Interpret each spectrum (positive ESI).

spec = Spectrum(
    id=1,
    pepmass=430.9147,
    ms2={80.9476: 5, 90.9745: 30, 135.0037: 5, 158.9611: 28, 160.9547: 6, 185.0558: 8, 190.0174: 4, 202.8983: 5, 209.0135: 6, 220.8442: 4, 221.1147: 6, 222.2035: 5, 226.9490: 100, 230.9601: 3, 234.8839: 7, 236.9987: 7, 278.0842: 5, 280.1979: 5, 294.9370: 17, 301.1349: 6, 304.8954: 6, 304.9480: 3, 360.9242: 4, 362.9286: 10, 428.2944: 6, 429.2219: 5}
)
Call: Likely inorganic or metal-containing ion. (p = 0.80). tR 14.3 min.

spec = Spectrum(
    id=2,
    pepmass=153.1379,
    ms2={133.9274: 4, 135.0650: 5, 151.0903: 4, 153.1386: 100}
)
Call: Ion formula probably C9H17N2+. A better scan would help confirm this. tR 14.3 min.

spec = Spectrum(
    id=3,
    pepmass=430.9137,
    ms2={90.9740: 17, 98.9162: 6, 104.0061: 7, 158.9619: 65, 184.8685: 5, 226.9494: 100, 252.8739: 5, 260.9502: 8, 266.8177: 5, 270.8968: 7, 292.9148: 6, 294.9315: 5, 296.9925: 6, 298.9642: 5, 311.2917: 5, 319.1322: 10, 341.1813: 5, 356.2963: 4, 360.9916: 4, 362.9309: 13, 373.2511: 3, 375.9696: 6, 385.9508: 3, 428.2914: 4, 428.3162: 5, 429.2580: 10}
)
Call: Likely inorganic or metal-containing ion. (p = 0.80). tR 14.4 min.

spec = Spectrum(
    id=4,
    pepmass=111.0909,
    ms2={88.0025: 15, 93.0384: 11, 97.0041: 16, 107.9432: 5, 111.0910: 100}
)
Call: Ion formula probably C6H11N2+. tR 14.4 min.

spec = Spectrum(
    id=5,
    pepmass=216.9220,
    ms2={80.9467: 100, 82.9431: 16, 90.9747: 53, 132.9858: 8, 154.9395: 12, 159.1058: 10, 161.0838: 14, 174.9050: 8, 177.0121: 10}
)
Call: Probably not a sample metabolite as such: salt cluster ion, C2O2ClF3Na3+. A better scan would help confirm this. (p = 0.95). tR 14.4 min.

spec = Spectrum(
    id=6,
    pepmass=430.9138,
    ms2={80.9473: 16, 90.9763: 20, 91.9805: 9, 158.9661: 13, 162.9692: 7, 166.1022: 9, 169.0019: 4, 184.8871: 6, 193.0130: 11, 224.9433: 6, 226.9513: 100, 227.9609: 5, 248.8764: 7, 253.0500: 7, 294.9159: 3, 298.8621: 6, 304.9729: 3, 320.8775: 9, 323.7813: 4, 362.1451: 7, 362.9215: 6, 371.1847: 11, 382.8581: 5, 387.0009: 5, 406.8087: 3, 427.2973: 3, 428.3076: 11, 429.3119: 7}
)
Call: Likely inorganic or metal-containing ion. A better scan would help confirm this. (p = 0.74). tR 14.4 min.

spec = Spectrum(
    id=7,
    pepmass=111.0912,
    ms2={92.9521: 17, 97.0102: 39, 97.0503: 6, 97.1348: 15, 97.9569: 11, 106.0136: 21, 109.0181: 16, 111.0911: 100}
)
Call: Ion formula probably C6H11N2+. tR 14.4 min.

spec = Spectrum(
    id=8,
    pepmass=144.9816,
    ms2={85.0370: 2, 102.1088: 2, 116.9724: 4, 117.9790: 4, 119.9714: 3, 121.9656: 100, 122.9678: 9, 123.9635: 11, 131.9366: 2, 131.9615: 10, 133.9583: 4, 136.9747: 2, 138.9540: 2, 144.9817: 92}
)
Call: Likely inorganic or metal-containing ion. (p = 0.80). tR 14.4 min.

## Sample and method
Species: Mus musculus
Acquired on: maXis
Study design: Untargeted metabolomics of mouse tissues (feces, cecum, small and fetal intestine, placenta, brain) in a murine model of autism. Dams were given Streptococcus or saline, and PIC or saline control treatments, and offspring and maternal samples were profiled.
Dataset: CalTech murine model autism study
MassIVE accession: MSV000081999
